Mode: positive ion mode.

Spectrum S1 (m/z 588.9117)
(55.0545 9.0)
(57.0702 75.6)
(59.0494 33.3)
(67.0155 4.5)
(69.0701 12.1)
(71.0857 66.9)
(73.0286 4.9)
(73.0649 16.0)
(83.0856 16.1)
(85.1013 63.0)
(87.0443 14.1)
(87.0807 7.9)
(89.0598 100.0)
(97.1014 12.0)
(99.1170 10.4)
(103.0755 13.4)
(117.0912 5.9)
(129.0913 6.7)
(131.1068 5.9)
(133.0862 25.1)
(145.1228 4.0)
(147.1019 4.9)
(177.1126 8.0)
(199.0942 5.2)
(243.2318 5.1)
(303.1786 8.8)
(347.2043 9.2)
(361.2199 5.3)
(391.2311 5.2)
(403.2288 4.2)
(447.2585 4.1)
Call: Low-mass fragments fit 133.0862 C6H13O3+, 131.1068 C7H15O2+, 129.0913 C7H13O2+, 117.0912 C6H13O2+, 103.0755 C5H11O2+, 99.1170 C7H15+, 97.1014 C7H13+, 89.0598 C4H9O2+, 87.0807 C5H11O+, 87.0443 C4H7O2+, 85.1013 C6H13+, 83.0856 C6H11+, 73.0649 C4H9O+, 71.0857 C5H11+, 69.0701 C5H9+, 59.0494 C3H7O+, 57.0702 C4H9+, 55.0545 C4H7+. Possible markers: 133.0862 (polyethylene glycol unit), 89.0598 (polyethylene glycol unit). Formula: undetermined. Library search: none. Retention 1263 s.

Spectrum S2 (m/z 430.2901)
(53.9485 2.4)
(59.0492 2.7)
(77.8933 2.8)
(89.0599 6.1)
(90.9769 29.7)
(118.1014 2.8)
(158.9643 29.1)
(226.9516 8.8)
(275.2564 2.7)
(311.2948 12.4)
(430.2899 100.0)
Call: Low-mass fragments fit 89.0599 C4H9O2+, 59.0492 C3H7O+. Possible markers: 89.0599 (polyethylene glycol unit). Formula: undetermined. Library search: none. Retention 1276 s.

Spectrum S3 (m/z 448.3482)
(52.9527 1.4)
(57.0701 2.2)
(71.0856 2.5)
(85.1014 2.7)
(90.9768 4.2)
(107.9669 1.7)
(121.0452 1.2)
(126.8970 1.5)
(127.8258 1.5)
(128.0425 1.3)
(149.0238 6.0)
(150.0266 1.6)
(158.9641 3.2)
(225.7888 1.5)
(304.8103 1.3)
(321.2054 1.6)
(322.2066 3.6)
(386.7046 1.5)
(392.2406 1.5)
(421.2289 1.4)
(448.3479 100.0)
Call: Ion formula C26H48NaO4+; adduct and structure open. The selected precursor is its M+1 isotope peak. Retention 1465 s.

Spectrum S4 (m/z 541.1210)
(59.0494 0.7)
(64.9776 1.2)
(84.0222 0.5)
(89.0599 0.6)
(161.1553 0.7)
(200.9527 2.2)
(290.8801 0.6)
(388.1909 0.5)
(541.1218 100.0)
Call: Low-mass fragments fit 89.0599 C4H9O2+, 59.0494 C3H7O+. Possible markers: 89.0599 (polyethylene glycol unit). Formula: undetermined. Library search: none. Retention 1443 s.

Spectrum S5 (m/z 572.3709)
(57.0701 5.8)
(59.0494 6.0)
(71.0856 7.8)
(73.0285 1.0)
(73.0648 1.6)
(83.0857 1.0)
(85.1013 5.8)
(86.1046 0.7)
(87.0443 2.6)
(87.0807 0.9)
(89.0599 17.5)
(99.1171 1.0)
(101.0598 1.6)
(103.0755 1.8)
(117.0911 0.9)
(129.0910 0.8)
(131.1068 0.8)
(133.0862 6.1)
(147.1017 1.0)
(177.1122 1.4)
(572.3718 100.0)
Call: Tentative formulas, best first: C30H55NO7P+ (97% of fragment height). If right, neutral C30H54NO7P, [M+H]+. Under C30H55NO7P+: fragment formulas: 147.1017 C7H15O3+, 131.1068 C7H15O2+, 129.0910 C7H13O2+, 117.0911 C6H13O2+, 103.0755 C5H11O2+, 101.0598 C5H9O2+, 99.1171 C7H15+, 87.0807 C5H11O+, 87.0443 C4H7O2+, 85.1013 C6H13+, 83.0857 C6H11+, 73.0648 C4H9O+, 73.0285 C3H5O2+, 71.0856 C5H11+, 59.0494 C3H7O+, 57.0701 C4H9+. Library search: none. Retention 1233 s.

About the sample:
Instrument: Q Exactive HF
This injection: setting: river, Luxembourg monitoring; extract: solid-phase extraction (HLB disk), acetonitrile/water 10:90; material: river surface water; method: LC-HRMS Q Exactive HF, positive mode
Dataset: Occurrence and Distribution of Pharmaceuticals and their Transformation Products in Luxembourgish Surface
